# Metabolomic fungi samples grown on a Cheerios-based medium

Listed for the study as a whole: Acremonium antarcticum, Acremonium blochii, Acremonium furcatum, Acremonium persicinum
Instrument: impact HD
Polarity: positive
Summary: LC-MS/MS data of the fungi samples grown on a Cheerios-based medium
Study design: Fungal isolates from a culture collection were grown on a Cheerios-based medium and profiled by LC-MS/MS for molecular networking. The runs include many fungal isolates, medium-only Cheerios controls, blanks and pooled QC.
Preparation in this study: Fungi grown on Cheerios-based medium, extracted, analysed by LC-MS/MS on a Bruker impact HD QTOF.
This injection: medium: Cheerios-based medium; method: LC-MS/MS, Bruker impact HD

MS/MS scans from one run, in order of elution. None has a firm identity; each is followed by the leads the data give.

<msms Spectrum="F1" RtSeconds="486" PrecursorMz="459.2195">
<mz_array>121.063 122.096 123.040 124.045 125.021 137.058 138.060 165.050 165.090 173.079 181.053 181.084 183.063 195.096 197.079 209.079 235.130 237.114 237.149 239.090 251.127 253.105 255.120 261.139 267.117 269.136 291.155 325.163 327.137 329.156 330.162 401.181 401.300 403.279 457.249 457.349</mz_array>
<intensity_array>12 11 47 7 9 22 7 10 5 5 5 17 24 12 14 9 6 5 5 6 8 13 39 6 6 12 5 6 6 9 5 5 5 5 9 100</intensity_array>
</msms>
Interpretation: Reads as magnesium adduct ion (MgC16H38N3O8Cl+).

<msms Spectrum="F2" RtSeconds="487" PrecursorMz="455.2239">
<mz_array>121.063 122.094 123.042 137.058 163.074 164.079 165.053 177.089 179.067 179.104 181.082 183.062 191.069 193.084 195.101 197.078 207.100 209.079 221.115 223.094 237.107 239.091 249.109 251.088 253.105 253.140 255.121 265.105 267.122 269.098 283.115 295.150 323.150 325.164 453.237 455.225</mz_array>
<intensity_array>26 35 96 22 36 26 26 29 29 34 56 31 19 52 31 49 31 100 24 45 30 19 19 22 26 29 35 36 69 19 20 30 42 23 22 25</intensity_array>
<label>"C6H10NaO+" "" "" "C6H10NaO2+" "" "" "" "C9H14NaO2+" "C8H12NaO3+" "C9H16NaO2+" "C8H14NaO3+" "C7H12NaO4+" "C11H11O3+" "C9H14NaO3+" "C11H15O3+" "C8H14NaO4+" "" "" "C11H18NaO3+" "C10H16NaO4+" "" "C12H15O5+" "" "C11H16NaO5+" "" "C12H22NaO4+" "" "C12H18NaO5+ loss of C9H18O4" "" "C11H18NaO6+ loss of C10H18O3" "" "C14H24NaO5+ loss of C7H12O4" "" "" "" "C21H36NaO9+ (precursor)"</label>
</msms>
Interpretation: C21H36NaO9+; most likely C21H36O9 as [M+Na]+. No structure assigned. This scan alone may not settle the call.

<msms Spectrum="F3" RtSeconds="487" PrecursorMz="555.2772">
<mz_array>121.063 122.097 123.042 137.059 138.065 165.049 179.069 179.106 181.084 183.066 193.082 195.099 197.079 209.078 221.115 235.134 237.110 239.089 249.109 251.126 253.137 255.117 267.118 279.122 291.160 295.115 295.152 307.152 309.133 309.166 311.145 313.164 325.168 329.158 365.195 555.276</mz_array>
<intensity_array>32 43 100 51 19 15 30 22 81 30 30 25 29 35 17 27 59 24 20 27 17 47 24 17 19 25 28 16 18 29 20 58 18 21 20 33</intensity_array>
<label>"C6H10NaO+" "" "" "C8H9O2+" "" "" "" "C11H15O2+" "C8H14NaO3+" "C9H11O4+" "C9H14NaO3+" "C9H16NaO3+" "" "C9H14NaO4+" "C11H18NaO3+" "C14H19O3+" "" "C10H16NaO5+" "C12H18NaO4+" "" "" "C20H15+" "" "C15H19O5+" "C17H23O4+" "" "" "" "C16H21O6+" "C15H26NaO5+" "C14H24NaO6+" "" "" "" "" "C26H44NaO11+ (precursor)"</label>
</msms>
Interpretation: C26H44NaO11+; most likely C26H44O11 as [M+Na]+. No structure assigned. This scan alone may not settle the call.

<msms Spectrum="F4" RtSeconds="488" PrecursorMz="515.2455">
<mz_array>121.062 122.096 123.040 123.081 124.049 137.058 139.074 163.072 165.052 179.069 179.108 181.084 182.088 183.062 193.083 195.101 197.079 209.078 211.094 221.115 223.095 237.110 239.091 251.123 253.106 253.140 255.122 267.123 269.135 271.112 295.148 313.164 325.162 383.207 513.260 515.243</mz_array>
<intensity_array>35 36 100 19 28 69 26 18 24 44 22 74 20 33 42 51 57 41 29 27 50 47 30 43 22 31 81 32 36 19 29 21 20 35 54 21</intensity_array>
<label>"C6H10NaO+" "" "" "" "" "C6H10NaO2+" "" "C8H12NaO2+" "C7H10NaO3+" "C10H11O3+" "" "" "" "C7H12NaO4+" "C9H14NaO3+" "C11H15O3+" "" "C9H14NaO4+" "C9H16NaO4+" "C11H18NaO3+" "" "" "C12H15O5+" "C12H20NaO4+" "" "C12H22NaO4+" "" "C14H19O5+" "C12H22NaO5+" "" "" "C16H25O6+" "" "C20H31O7+ loss of C3H9NaO4" "" "C23H40NaO11+ (precursor)"</label>
</msms>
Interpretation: Best ion formula, uncertain: C23H40NaO11+. This scan alone may not settle the call.

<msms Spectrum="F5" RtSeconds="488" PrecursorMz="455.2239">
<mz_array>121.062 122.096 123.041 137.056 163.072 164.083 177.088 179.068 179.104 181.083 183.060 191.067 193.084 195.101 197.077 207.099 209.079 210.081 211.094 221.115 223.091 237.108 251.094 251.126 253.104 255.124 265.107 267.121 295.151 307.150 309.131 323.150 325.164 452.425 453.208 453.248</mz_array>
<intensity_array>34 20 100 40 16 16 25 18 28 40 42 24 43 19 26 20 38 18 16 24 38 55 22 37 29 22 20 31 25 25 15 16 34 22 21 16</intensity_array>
<label>"C6H10NaO+" "" "" "C6H10NaO2+" "C8H12NaO2+" "" "C9H14NaO2+" "C8H12NaO3+" "C9H16NaO2+" "C8H14NaO3+" "" "C9H12NaO3+" "" "C11H15O3+" "C8H14NaO4+" "C10H16NaO3+" "" "" "C9H16NaO4+" "" "" "C11H18NaO4+" "" "" "C11H18NaO5+" "C13H19O5+" "" "" "C14H24NaO5+ loss of C7H12O4" "C15H24NaO5+ loss of C6H12O4" "C14H22NaO6+ loss of C7H14O3" "" "" "" "" ""</label>
</msms>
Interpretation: C21H36NaO9+; most likely C21H36O9 as [M+Na]+. No structure assigned.

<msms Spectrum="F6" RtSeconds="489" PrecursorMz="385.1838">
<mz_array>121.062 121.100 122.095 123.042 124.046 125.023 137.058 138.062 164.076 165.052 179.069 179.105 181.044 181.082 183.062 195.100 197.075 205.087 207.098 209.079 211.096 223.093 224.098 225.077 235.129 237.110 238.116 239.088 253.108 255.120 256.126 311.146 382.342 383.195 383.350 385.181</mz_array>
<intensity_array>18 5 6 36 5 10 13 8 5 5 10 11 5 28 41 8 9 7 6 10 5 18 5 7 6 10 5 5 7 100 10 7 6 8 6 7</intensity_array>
<label>"C6H10NaO+" "C9H13+" "" "" "" "C6H5O3+" "C6H10NaO2+" "" "" "C7H10NaO3+" "C10H11O3+" "C9H16NaO2+" "" "C8H14NaO3+" "C7H12NaO4+" "" "" "C12H13O3+ loss of C5H17NaO5" "C10H16NaO3+ loss of C7H14O5" "" "C11H15O4+ loss of C6H15NaO4" "C10H16NaO4+ loss of C7H14O4" "" "" "C12H20NaO3+ loss of C5H10O5" "C11H18NaO4+ loss of C6H12O4" "" "C10H16NaO5+ loss of C7H14O3" "" "" "" "" "" "" "" "C17H30NaO8+ (precursor)"</label>
</msms>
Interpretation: Best ion formula, uncertain: C17H30NaO8+.

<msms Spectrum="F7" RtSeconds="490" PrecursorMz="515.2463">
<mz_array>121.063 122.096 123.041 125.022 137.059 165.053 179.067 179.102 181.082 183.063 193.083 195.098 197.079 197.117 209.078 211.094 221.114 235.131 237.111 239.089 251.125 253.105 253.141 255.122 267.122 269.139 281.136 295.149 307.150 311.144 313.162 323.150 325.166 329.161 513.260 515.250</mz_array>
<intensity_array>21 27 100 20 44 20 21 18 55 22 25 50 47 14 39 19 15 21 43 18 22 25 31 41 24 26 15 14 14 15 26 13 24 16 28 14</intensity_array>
<label>"C8H9O+" "" "" "C4H6NaO3+" "C8H9O2+" "C7H10NaO3+" "C8H12NaO3+" "" "C8H14NaO3+" "C7H12NaO4+" "C9H14NaO3+" "C9H16NaO3+" "C8H14NaO4+" "C11H17O3+" "C9H14NaO4+" "C9H16NaO4+" "C11H18NaO3+" "" "C13H17O4+" "" "C12H20NaO4+" "" "C12H22NaO4+" "C13H19O5+" "C14H19O5+" "C14H21O5+" "" "C14H24NaO5+" "C15H24NaO5+" "C14H24NaO6+" "" "" "C17H25O6+ loss of C6H15NaO5" "C16H25O7+ loss of C7H15NaO4" "" "C23H40NaO11+ (precursor)"</label>
</msms>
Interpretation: Best ion formula, uncertain: C23H40NaO11+. This scan alone may not settle the call.

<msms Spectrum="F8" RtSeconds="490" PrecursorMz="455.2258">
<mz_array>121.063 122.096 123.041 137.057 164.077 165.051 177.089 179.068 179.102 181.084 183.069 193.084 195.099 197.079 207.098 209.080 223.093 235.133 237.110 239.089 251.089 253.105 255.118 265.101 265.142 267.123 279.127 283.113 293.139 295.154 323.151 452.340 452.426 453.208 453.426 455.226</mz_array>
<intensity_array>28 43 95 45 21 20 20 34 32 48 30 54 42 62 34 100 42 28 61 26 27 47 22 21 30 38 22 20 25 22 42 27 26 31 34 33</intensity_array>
<label>"" "" "" "C6H10NaO2+" "" "C7H10NaO3+" "C9H14NaO2+" "C8H12NaO3+" "" "" "" "" "C9H16NaO3+" "C8H14NaO4+" "C10H16NaO3+" "C11H13O4+" "C10H16NaO4+" "C14H19O3+" "" "" "C11H16NaO5+" "" "C11H20NaO5+" "" "" "C14H19O5+ loss of C7H17NaO4" "" "C12H20NaO6+ loss of C9H16O3" "" "C16H23O5+ loss of C5H13NaO4" "" "" "" "" "" "C21H36NaO9+ (precursor)"</label>
</msms>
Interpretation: C21H36NaO9+; most likely C21H36O9 as [M+Na]+. No structure assigned. This scan alone may not settle the call.
